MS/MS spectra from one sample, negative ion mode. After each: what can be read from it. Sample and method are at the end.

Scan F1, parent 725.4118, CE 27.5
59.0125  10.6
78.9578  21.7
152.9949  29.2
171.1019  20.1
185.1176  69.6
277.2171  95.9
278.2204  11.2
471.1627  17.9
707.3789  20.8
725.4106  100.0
Candidate ion formulas, none certain: C39H57N4O9-, score 0.09.

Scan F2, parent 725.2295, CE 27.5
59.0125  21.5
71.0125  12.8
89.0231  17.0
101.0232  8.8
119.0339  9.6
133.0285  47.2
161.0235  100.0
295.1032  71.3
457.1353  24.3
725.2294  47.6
Likely formula C33H42O18 ([M-H]-, ion C33H41O18-).

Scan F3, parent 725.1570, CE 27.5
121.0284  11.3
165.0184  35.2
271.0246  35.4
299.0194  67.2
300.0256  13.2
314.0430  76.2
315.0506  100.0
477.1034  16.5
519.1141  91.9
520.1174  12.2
Likely formula C31H34O20 ([M-H]-, ion C31H33O20-).

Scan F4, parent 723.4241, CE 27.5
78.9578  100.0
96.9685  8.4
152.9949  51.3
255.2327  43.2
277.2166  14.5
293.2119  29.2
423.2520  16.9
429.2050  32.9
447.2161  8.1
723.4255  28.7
Composition C39H64O10P-; not identified further.

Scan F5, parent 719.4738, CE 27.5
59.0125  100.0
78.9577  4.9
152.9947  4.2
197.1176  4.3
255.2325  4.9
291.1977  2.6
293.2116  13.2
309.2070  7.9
Ion formula probably C41H67O10-.

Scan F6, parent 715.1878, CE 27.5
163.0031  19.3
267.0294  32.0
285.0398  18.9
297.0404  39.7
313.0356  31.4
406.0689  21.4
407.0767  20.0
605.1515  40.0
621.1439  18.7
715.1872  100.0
Ion formula probably C34H35O17-.

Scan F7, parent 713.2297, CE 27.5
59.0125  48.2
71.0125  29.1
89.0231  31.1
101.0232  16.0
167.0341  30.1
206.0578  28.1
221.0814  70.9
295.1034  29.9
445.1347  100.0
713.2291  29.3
Composition C32H41O18-; not identified further.

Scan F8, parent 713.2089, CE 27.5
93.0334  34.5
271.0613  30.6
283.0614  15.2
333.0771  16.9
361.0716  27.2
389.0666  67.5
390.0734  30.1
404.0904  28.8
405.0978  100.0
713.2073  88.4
Likely formula C35H38O16 ([M-H]-, ion C35H37O16-). Confidence 0.78.
Annotated peaks: 271.0613 = C15H11O5-; 283.0614 = C16H11O5-; 333.0771 = C20H13O5-; 361.0716 = C21H13O6-; 389.0666 = C22H13O7-; 404.0904 = C23H16O7-•; 405.0978 = C23H17O7-; 713.2073 = C35H37O16- (precursor)

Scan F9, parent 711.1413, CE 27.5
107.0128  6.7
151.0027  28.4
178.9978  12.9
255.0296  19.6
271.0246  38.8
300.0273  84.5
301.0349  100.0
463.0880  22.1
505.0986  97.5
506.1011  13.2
Likely formula C30H32O20 ([M-H]-, ion C30H31O20-).

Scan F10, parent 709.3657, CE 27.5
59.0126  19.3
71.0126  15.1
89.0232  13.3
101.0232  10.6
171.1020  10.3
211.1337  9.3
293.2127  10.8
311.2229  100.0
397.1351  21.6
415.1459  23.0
Ion formula probably C33H57O16-. Confidence 0.56.
Annotated peaks: 211.1337 = C12H19O3-; 293.2127 = C18H29O3-; 311.2229 = C18H31O4-; 397.1351 = C15H25O12-; 415.1459 = C15H27O13-

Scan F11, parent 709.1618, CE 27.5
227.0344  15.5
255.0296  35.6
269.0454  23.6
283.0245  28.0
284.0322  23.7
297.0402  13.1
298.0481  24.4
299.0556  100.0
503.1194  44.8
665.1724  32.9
Composition C31H33O19-; not identified further.

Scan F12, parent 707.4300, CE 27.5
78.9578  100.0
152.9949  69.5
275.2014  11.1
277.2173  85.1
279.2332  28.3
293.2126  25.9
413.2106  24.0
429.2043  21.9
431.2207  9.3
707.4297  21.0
Composition C39H64O9P-; not identified further.

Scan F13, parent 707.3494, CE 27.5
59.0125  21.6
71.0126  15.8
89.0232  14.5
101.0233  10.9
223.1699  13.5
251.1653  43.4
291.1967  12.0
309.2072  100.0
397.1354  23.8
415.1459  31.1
Ion formula probably C33H55O16-. Confidence 0.68.
Annotated peaks: 251.1653 = C15H23O3-; 291.1967 = C18H27O3-; 309.2072 = C18H29O4-; 397.1354 = C15H25O12-; 415.1459 = C15H27O13-

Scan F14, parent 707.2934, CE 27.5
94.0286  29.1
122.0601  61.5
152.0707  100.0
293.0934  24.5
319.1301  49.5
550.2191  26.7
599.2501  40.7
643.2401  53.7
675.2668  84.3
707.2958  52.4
Likely formula C36H44N4O11 ([M-H]-, ion C36H43N4O11-). Confidence 0.75.
Annotated peaks: 122.0601 = C5H6N4-•; 152.0707 = C6H8N4O-•; 293.0934 = C17H13N2O3-; 319.1301 = C16H19N2O5-; 550.2191 = C26H34N2O11-•; 675.2668 = C35H39N4O10- (CH4O lost); 707.2958 = C36H43N4O11- (precursor)

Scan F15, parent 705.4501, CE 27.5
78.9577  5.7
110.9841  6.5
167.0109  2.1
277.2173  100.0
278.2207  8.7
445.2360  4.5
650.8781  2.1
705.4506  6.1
Likely CCC=CCC=CCC=CCCCCCCCC(=O)OCC(COP(=O)(O)OC)OC(=O)CCCCCCCC=CCC=CCC=CCC or a close isomer (C40H67O8P, [M-H]-). Confidence 0.74.
Annotated peaks: 277.2173 = C18H29O2-; 445.2360 = C22H38O7P-; 705.4506 = C40H66O8P- (precursor)
Candidates for C40H67O8P [M-H]-, with the chance of each: 0.74 CCC=CCC=CCC=CCCCCCCCC(=O)OCC(COP(=O)(O)OC)OC(=O)CCCCCCCC=CCC=CCC=CCC; 0.04 CCC=CCC=CCC=CCC=CCCCCCCC(=O)OC(COC(=O)CCCCCCCC=CCC=CCCC)COP(=O)(O)OC; 0.22 none of these

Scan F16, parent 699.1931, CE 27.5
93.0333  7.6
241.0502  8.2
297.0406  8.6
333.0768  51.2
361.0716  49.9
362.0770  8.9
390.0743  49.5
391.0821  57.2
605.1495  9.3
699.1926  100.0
Likely formula C34H36O16 ([M-H]-, ion C34H35O16-). Confidence 0.98.
Annotated peaks: 297.0406 = C16H9O6-; 333.0768 = C20H13O5-; 361.0716 = C21H13O6-; 390.0743 = C22H14O7-•; 699.1926 = C34H35O16- (precursor)

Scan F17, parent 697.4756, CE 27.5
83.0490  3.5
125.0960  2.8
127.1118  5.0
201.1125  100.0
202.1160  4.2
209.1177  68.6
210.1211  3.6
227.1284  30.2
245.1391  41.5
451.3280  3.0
Candidate ion formulas, none certain: C36H65N4O9-, score 0.15.

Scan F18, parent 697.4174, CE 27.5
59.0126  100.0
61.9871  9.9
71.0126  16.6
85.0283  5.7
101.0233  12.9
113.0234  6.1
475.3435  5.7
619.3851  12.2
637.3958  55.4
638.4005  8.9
Composition C37H61O12-; not identified further.

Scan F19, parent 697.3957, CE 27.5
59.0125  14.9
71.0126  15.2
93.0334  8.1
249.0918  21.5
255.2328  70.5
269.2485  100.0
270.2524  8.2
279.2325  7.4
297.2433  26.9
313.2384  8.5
Ion formula probably C40H57O10-. Confidence 0.81.
Annotated peaks: 255.2328 = C16H31O2-; 269.2485 = C17H33O2-; 313.2384 = C18H33O4-

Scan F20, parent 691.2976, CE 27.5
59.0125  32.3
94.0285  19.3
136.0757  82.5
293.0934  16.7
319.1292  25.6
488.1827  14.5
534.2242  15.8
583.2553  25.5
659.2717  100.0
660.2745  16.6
Likely formula C36H44N4O10 ([M-H]-, ion C36H43N4O10-). Confidence 0.90.
Annotated peaks: 136.0757 = C6H8N4-•; 293.0934 = C17H13N2O3-; 319.1292 = C13H21NO8-•; 488.1827 = C27H26N3O6-; 534.2242 = C26H34N2O10-•

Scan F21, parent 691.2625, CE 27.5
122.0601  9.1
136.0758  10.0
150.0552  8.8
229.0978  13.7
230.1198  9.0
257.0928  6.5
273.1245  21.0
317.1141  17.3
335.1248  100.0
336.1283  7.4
Ion formula probably C35H39N4O11-. Confidence 0.51.
Annotated peaks: 136.0758 = C6H8N4-•; 230.1198 = C14H16NO2-; 273.1245 = C15H17N2O3-; 335.1248 = C16H19N2O6-

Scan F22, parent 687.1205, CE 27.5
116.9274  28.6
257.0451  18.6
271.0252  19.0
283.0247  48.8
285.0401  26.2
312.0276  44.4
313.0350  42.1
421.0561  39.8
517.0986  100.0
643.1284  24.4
Ion formula probably C31H27O18-.

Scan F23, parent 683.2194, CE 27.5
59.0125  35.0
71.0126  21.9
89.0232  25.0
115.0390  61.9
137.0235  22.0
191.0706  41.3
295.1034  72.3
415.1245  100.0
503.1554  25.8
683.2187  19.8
Composition C31H39O17-; not identified further.

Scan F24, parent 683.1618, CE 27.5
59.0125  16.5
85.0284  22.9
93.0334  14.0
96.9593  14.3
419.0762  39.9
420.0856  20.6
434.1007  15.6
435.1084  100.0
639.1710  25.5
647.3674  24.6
Ion formula probably C33H31O16-.

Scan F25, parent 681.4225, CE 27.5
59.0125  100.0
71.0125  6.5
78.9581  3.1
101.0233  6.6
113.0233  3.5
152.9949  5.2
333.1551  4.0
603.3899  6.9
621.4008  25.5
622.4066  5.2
Composition C37H61O11-; not identified further.

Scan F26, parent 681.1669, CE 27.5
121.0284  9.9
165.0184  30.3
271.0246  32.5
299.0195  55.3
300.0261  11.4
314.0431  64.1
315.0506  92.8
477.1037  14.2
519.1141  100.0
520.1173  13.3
Likely formula C30H34O18 ([M-H]-, ion C30H33O18-).

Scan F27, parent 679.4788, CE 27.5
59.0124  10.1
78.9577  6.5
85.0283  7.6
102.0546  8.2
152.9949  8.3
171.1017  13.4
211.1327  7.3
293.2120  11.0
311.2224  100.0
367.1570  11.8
Composition C39H67O9-; not identified further.

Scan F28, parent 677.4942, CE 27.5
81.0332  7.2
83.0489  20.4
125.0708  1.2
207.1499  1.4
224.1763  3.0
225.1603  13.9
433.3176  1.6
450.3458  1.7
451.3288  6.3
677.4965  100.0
Ion formula probably C36H65N6O6-. Confidence 0.81.
Annotated peaks: 81.0332 = C3H3N3-•; 207.1499 = C12H19N2O-; 224.1763 = C10H20N6-•; 225.1603 = C10H19N5O-•; 450.3458 = C24H44N5O3-; 451.3288 = C24H43N4O4-; 677.4965 = C36H65N6O6- (precursor)

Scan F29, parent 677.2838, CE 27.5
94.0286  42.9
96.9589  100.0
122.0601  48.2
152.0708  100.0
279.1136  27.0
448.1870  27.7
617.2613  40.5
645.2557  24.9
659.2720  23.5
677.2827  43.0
Composition C35H41N4O10-; not identified further. Class: Tetrapyrroles and derivatives. Confidence 0.97.
Annotated peaks: 122.0601 = C5H6N4-•; 152.0708 = C6H8N4O-•; 448.1870 = C22H28N2O8-•; 659.2720 = C35H39N4O9- (H2O lost); 677.2827 = C35H41N4O10- (precursor)

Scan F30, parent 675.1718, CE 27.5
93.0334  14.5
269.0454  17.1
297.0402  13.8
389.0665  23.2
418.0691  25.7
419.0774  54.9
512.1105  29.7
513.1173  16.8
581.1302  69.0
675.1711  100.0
Ion formula probably C35H31O14-. Confidence 0.61.
Annotated peaks: 269.0454 = C15H9O5-; 389.0665 = C22H13O7-; 419.0774 = C23H15O8-; 581.1302 = C29H25O13- (C6H6O lost); 675.1711 = C35H31O14- (precursor)

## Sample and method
Study organism: Cucurbita moschata
Mass spectrometer: Q Exactive
Title: Reference metabolome of Cucurbita moschata, several tissues, redundant spectra removed
